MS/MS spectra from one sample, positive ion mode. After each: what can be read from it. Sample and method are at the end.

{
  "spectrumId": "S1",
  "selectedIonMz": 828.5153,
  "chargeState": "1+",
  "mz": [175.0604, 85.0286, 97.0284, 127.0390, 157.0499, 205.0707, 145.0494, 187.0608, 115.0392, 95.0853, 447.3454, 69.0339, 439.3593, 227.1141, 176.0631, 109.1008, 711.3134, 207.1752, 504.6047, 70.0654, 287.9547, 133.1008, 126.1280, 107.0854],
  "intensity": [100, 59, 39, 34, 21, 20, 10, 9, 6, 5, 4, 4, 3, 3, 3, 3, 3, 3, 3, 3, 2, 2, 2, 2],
  "label": ["C7H11O5+", "C4H5O2+", "C5H5O2+", "C6H7O3+", "C7H9O4+", "C8H13O6+", "C6H9O4+", "C8H11O5+", "C5H7O3+", "C7H11+", "C28H47O4+", "", "", "", "", "", "", "", "", "", "", "", "", ""]
}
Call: Likely formula C43H70O14 ([M+NH4]+, ion C43H74NO14+). RT 4.4 min.

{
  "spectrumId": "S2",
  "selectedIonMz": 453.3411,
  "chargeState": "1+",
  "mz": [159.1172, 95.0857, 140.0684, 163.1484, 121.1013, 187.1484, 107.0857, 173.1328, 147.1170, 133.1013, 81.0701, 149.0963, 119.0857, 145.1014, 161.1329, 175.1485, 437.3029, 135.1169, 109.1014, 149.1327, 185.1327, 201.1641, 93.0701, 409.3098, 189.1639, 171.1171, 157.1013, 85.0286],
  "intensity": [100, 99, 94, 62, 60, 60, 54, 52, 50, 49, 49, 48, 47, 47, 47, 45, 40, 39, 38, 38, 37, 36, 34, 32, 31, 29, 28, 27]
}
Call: Fragments with one fitting formula: 173.1328 C13H17+, 171.1171 C13H15+, 163.1484 C12H19+, 161.1329 C12H17+, 159.1172 C12H15+, 157.1013 C12H13+, 149.1327 C11H17+, 147.1170 C11H15+, 145.1014 C11H13+, 135.1169 C10H15+, 119.0857 C9H11+, 109.1014 C8H13+, 107.0857 C8H11+, 95.0857 C7H11+, 93.0701 C7H9+, 85.0286 C4H5O2+, 81.0701 C6H9+. RT 4.5 min.

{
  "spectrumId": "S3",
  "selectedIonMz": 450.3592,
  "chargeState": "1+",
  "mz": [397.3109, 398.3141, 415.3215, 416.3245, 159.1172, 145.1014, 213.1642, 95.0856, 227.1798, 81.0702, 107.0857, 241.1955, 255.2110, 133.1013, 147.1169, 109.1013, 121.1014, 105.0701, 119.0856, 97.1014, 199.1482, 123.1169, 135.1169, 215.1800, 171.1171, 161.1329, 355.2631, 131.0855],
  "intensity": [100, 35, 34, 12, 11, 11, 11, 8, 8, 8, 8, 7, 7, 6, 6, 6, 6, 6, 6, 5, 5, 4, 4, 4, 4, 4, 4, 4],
  "label": ["C27H41O2+", "", "C27H43O3+", "", "C12H15+", "C11H13+", "C16H21+", "C7H11+", "C17H23+", "C6H9+", "C8H11+", "C18H25+", "", "", "C11H15+", "C8H13+", "", "C8H9+", "C9H11+", "C7H13+", "C15H19+", "C9H15+", "C10H15+", "C16H23+", "C13H15+", "C12H17+", "C24H35O2+", ""]
}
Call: Likely formula C27H44O4 ([M+NH4]+, ion C27H48NO4+). Likely class: Steroids and steroid derivatives. RT 4.4 min.
Candidates for C27H44O4 [M+NH4]+, with the chance of each: 17% 3beta,7alpha-Dihydroxy-5-cholestenoate, CC(CCCC(C)C1CCC2C3C(O)C=C4CC(O)CCC4(C)C3CCC12C)C(=O)O; 3% CC(CCCC(C)C1CCC2C3=CCC4CC(O)CCC4(C)C3CC(O)C21C)C(=O)O (in silico); 80% none of these

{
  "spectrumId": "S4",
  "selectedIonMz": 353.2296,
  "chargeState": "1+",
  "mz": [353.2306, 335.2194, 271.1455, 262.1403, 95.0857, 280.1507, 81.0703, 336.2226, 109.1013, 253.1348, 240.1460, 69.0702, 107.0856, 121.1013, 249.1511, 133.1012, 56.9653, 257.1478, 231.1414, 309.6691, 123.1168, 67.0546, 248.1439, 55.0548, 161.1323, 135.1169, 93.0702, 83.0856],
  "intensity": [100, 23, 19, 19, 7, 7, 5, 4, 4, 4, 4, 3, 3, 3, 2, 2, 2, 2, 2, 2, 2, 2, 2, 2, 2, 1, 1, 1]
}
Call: Likely formula C18H34O5 ([M+Na]+, ion C18H34NaO5+). RT 4.4 min.

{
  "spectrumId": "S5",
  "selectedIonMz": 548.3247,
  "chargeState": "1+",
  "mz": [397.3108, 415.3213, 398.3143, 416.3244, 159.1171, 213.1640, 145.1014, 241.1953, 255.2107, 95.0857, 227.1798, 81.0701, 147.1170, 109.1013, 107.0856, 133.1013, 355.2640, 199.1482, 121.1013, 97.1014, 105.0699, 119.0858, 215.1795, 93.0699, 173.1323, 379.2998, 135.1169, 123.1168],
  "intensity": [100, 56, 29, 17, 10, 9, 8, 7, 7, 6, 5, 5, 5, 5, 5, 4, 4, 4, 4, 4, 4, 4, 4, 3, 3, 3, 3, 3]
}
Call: Likely formula C27H46O8S ([M+NH4]+, ion C27H50NO8S+). RT 4.4 min.

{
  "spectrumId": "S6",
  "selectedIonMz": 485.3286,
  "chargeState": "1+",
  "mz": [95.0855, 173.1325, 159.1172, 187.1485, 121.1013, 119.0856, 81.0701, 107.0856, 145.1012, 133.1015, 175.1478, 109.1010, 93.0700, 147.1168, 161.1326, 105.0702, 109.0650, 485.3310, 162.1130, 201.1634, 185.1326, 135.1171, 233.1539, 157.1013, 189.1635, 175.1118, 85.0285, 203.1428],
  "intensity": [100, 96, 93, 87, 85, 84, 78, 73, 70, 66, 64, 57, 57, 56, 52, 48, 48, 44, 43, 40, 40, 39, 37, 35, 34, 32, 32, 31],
  "label": ["C7H11+", "C13H17+", "C12H15+", "C14H19+", "", "C9H11+", "C6H9+", "C8H11+", "C11H13+", "", "C13H19+", "C8H13+", "C7H9+", "C11H15+", "C12H17+", "C8H9+", "C7H9O+", "precursor", "", "C15H21+", "C14H17+", "C10H15+", "C15H21O2+", "C12H13+", "C14H21+", "C12H15O+", "C4H5O2+", "C14H19O+"]
}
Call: Likely formula C30H44O5 ([M+H]+, ion C30H45O5+). RT 4.6 min.

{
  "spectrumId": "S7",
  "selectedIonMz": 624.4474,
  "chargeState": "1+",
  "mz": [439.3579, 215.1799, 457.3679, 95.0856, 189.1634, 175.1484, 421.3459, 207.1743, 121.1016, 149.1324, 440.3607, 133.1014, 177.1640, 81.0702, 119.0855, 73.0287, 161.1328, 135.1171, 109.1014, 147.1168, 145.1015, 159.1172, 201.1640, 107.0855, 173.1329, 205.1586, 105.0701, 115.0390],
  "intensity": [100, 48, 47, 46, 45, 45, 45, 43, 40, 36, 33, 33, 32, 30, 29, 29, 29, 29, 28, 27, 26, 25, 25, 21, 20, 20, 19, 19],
  "label": ["", "C16H23+", "C30H49O3+", "C7H11+", "C14H21+", "C13H19+", "", "C14H23O+", "", "C11H17+", "", "", "C13H21+", "C6H9+", "C9H11+", "C3H5O2+", "C12H17+", "C10H15+", "C8H13+", "C11H15+", "C11H13+", "C12H15+", "C15H21+", "C8H11+", "C13H17+", "C14H21O+", "C8H9+", "C5H7O3+"]
}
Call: Likely formula C35H58O8 ([M+NH4]+, ion C35H62NO8+). Likely class: Prenol lipids. RT 4.5 min.
Candidates for C35H58O8 [M+NH4]+, with the chance of each: 13% CC1(C)CC2C3=CCC4C5(C)CCC(O)C(C)(CO)C5CCC4(C)C3(C)CCC2(C)C(OC2OCC(O)C(O)C2O)C1O; 5% CC1(C)CC2C3=CCC4C5(C)CCC(O)C(C)(CO)C5CCC4(C)C3(C)CCC2(C)C(O)C1OC1OCC(O)C(O)C1O; 82% none of these

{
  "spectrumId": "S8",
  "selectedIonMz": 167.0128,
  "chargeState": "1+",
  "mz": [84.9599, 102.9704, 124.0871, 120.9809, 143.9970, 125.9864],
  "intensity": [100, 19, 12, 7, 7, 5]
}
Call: Reads as calcium adduct ion (CaC5H7N2O2+). RT 4.5 min.

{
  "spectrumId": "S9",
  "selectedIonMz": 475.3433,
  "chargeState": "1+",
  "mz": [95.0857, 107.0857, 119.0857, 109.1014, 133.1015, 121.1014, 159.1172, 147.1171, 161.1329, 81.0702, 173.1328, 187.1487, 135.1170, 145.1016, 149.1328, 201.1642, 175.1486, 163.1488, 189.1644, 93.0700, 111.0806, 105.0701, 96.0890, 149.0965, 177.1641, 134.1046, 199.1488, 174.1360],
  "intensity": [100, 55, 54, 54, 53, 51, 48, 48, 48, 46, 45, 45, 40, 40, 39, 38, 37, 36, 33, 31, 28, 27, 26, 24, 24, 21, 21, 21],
  "label": ["C7H11+", "C8H11+", "C9H11+", "C8H13+", "", "", "C12H15+", "C11H15+", "C12H17+", "C6H9+", "C13H17+", "C14H19+", "C10H15+", "C11H13+", "C11H17+", "C15H21+", "C13H19+", "C12H19+", "C14H21+", "C7H9+", "C7H11O+", "C8H9+", "", "C10H13O+", "C13H21+", "", "C15H19+", ""]
}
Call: Likely formula C29H46O5 ([M+H]+, ion C29H47O5+). RT 4.4 min.
Candidates for C29H46O5 [M+H]+, with the chance of each: 18% 16-Desacetylfusidic acid, CC(C)=CCCC(C(=O)O)=C1C(O)CC2(C)C1CC(O)C1C3(C)CCC(O)C(C)C3CCC12C; 82% none of these

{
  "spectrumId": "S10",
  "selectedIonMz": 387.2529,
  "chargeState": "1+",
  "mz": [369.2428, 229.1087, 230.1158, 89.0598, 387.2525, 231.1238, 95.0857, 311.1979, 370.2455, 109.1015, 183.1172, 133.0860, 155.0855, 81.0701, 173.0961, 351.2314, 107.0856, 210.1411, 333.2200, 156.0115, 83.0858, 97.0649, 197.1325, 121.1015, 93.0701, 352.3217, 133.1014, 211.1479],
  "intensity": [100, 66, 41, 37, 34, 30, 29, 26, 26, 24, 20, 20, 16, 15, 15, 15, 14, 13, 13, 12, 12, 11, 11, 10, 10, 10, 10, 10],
  "label": ["C24H33O3+", "", "", "", "precursor", "", "C7H11+", "", "", "C8H13+", "C14H15+", "", "C12H11+", "C6H9+", "C12H13O+", "C24H31O2+", "C8H11+", "C16H18+•", "C24H29O+", "", "C6H11+", "C6H9O+", "C15H17+", "", "C7H9+", "", "", "C16H19+"]
}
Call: Best ion formula, uncertain: C24H35O4+. RT 4.5 min.

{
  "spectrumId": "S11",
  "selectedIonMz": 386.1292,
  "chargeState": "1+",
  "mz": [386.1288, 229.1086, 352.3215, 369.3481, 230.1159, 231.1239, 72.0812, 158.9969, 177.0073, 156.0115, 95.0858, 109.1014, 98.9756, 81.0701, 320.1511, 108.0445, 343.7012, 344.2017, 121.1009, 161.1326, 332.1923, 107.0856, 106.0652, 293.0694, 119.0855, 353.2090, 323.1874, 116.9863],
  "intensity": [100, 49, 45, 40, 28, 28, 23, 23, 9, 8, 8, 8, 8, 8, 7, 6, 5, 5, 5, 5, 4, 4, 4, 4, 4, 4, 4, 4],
  "label": ["precursor", "C12H13N4O+", "", "", "C12H14N4O+•", "C12H15N4O+", "C4H10N+", "", "", "C6H6NO2S+", "C7H11+", "C8H13+", "", "C6H9+", "C18H18N5O+", "C6H6NO+", "", "", "", "C12H17+", "", "C8H11+", "C7H8N+", "C12H13N4O3S+", "C9H11+", "", "", ""]
}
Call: Best ion formula, uncertain: C18H20N5O3S+. RT 4.5 min.

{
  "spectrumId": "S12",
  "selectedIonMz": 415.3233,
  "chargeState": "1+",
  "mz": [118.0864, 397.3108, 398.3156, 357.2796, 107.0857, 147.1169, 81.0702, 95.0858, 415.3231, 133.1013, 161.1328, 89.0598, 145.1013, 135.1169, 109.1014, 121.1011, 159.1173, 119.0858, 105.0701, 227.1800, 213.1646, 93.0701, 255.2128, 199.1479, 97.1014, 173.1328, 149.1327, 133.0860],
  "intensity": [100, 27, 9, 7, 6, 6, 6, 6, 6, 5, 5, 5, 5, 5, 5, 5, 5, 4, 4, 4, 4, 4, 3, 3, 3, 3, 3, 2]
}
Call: The ion is C27H43O3+. Some main peaks are unassigned, so the spectrum may be mixed. RT 4.4 min.

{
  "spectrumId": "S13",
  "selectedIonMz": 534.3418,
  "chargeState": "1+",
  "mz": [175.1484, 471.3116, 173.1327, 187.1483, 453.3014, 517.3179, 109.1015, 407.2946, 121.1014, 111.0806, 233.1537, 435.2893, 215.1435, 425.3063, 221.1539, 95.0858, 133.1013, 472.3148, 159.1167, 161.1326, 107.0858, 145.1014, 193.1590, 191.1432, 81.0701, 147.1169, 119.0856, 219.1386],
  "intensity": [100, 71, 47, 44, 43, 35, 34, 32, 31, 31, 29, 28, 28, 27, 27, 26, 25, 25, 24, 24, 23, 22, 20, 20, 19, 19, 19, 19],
  "label": ["C13H19+", "C29H43O5+", "C13H17+", "C14H19+", "C29H41O4+", "C30H45O7+", "C8H13+", "C28H39O2+", "", "C7H11O+", "C15H21O2+", "C29H39O3+", "C15H19O+", "C28H41O3+", "C14H21O2+", "C7H11+", "", "", "C12H15+", "C12H17+", "C8H11+", "C11H13+", "C13H21O+", "C13H19O+", "C6H9+", "C11H15+", "C9H11+", "C14H19O2+"]
}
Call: Likely formula C30H44O7 ([M+NH4]+, ion C30H48NO7+). RT 4.4 min.

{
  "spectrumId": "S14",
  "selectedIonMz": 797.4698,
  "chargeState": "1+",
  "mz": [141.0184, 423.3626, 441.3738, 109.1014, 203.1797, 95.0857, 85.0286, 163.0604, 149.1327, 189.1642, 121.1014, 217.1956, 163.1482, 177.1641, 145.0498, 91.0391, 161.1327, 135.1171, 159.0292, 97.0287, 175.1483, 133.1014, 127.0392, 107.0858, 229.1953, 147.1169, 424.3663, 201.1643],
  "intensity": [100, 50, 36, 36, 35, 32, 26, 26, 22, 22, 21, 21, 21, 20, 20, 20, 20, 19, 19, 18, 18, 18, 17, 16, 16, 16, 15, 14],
  "label": ["C6H5O4+", "C30H47O+", "C30H49O2+", "C8H13+", "C15H23+", "C7H11+", "C4H5O2+", "C6H11O5+", "C11H17+", "C14H21+", "", "C16H25+", "C12H19+", "C13H21+", "C6H9O4+", "C3H7O3+", "C12H17+", "C10H15+", "C6H7O5+", "C5H5O2+", "C13H19+", "", "C6H7O3+", "C8H11+", "C17H25+", "C11H15+", "", "C15H21+"]
}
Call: [M+H]+ of C42H68O14; a weak lead is Soyasaponin III, CC1(C)CC(O)C2(C)CCC3(C)C(=CCC4C5(C)CCC(OC6OC(C(=O)O)C(O)C(O)C6OC6OC(CO)C(O)C(O)C6O)C(C)(CO)C5CCC43C)C2C1 or something close to it. RT 4.5 min.
Candidates for C42H68O14 [M+H]+, with the chance of each: 29% Soyasaponin III, CC1(C)CC(O)C2(C)CCC3(C)C(=CCC4C5(C)CCC(OC6OC(C(=O)O)C(O)C(O)C6OC6OC(CO)C(O)C(O)C6O)C(C)(CO)C5CCC43C)C2C1; 71% none of these

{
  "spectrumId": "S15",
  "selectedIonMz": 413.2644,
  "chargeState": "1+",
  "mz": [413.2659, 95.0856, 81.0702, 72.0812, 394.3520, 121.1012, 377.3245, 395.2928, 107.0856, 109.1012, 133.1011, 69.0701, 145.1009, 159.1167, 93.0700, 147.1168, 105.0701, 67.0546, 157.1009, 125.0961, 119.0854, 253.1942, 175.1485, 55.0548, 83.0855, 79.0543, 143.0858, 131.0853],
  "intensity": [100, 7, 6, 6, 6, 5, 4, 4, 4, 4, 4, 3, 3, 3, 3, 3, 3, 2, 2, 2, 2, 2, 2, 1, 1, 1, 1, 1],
  "label": ["precursor", "C7H11+", "C6H9+", "", "", "", "", "", "C8H11+", "C8H13+", "", "C5H9+", "C11H13+", "C12H15+", "C7H9+", "C11H15+", "C8H9+", "C5H7+", "C12H13+", "C8H13O+", "C9H11+", "", "C13H19+", "C4H7+", "C6H11+", "C6H7+", "C11H11+", "C10H11+"]
}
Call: Best ion formula, uncertain: C24H38NaO4+. A better scan would help confirm this. RT 4.5 min.
Candidates for C24H38O4 [M+Na]+, with the chance of each: 15% 12-Ketolithocholic acid, CC(CCC(=O)O)C1CCC2C3CCC4CC(O)CCC4(C)C3CC(=O)C12C; 7% 3a,7k-chenodeoxy-cholic-acid, CC(CCC(=O)O)C1CCC2C3C(=O)CC4CC(O)CCC4(C)C3CCC12C; 5% CC(CCC(=O)O)C1CCC2C3CC(=O)C4CC(O)CCC4(C)C3CCC12C; 3% COC(=O)CC(C)C1CCC2C3C(O)CC4CC(=O)CCC4(C)C3CCC12C; 70% none of these

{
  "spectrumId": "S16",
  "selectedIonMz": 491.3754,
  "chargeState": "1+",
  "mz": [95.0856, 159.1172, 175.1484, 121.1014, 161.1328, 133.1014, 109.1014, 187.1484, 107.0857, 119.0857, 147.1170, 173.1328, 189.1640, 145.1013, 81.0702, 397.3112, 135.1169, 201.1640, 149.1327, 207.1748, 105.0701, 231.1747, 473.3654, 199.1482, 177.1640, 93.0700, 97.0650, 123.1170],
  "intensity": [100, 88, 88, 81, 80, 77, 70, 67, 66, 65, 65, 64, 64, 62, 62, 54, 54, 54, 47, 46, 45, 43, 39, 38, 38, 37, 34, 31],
  "label": ["C7H11+", "C12H15+", "C13H19+", "", "C12H17+", "", "C8H13+", "C14H19+", "C8H11+", "C9H11+", "C11H15+", "C13H17+", "C14H21+", "C11H13+", "C6H9+", "C27H41O2+", "C10H15+", "C15H21+", "C11H17+", "C14H23O+", "C8H9+", "C16H23O+", "C30H49O4+", "C15H19+", "C13H21+", "C7H9+", "C6H9O+", "C9H15+"]
}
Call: Likely formula C30H50O5 ([M+H]+, ion C30H51O5+). Likely class: Prenol lipids. RT 4.4 min.

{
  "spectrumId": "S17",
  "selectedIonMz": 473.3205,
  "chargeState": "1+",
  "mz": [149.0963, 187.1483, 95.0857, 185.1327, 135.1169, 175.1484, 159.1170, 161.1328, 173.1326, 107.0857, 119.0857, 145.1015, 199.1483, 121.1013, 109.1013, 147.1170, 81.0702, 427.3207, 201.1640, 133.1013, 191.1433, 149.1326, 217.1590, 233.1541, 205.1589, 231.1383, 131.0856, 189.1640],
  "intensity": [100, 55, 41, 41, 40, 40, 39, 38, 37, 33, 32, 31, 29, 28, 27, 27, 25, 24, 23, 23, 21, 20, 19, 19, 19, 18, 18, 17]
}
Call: Fragments with one fitting formula: 173.1326 C13H17+, 161.1328 C12H17+, 159.1170 C12H15+, 149.1326 C11H17+, 147.1170 C11H15+, 145.1015 C11H13+, 135.1169 C10H15+, 131.0856 C10H11+, 119.0857 C9H11+, 109.1013 C8H13+, 107.0857 C8H11+, 95.0857 C7H11+, 81.0702 C6H9+. Tentative formulas, best first: C24H45N2O7+ (96% of fragment height); C28H45N2O2S+ (96% of fragment height). RT 4.5 min.

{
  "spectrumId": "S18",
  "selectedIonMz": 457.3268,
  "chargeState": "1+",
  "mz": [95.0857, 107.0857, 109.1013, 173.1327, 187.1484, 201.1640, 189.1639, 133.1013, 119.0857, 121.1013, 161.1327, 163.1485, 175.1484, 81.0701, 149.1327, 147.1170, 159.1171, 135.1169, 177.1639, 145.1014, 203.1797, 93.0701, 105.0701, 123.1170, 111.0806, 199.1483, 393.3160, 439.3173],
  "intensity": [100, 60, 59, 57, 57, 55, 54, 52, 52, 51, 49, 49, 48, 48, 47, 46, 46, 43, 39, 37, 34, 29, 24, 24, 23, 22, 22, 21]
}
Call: Losses from the precursor: H2O to 439.3173. Tentative formulas, best first: C24H45N2O6+ (100% of fragment height). Top candidate: [M+H]+ of C24H44N2O6. Under C24H45N2O6+: assigned ions: 439.3173 C24H43N2O5+, 203.1797 C15H23+, 201.1640 C15H21+, 199.1483 C15H19+, 189.1639 C14H21+, 187.1484 C14H19+, 177.1639 C13H21+, 175.1484 C13H19+, 173.1327 C13H17+, 163.1485 C12H19+, 161.1327 C12H17+, 159.1171 C12H15+, 149.1327 C11H17+, 147.1170 C11H15+, 145.1014 C11H13+, 135.1169 C10H15+, 123.1170 C9H15+, 119.0857 C9H11+, 111.0806 C7H11O+, 109.1013 C8H13+, 107.0857 C8H11+, 105.0701 C8H9+, 95.0857 C7H11+, 93.0701 C7H9+, 81.0701 C6H9+. RT 4.4 min.

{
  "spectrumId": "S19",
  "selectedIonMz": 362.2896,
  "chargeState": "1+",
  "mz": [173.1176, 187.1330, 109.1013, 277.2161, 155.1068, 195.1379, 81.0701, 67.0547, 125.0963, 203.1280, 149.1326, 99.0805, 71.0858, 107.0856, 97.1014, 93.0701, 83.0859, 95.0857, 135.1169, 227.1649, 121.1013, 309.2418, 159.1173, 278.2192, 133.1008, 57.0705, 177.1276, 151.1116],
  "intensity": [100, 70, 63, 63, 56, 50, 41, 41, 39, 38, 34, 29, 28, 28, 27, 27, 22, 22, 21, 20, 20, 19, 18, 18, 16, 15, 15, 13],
  "label": ["C9H17O3+", "C10H19O3+", "C8H13+", "C18H29O2+", "C9H15O2+", "C12H19O2+", "C6H9+", "C5H7+", "C8H13O+", "C10H19O4+", "C11H17+", "C6H11O+", "C5H11+", "C8H11+", "C7H13+", "C7H9+", "C6H11+", "C7H11+", "C10H15+", "", "", "C19H33O3+", "C12H15+", "", "", "C4H9+", "C12H17O+", "C10H15O+"]
}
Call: Likely formula C19H36O5 ([M+NH4]+, ion C19H40NO5+). Likely class: Fatty Acyls. RT 4.5 min.

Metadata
Species: Mus musculus
Instrument: Q Exactive
Study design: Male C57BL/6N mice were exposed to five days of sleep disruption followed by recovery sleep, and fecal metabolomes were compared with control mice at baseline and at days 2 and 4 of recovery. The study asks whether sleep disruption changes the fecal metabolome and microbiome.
Material: feces
Strain: C57BL/6N
Method: C18 UHPLC, Q Exactive, positive mode
Project: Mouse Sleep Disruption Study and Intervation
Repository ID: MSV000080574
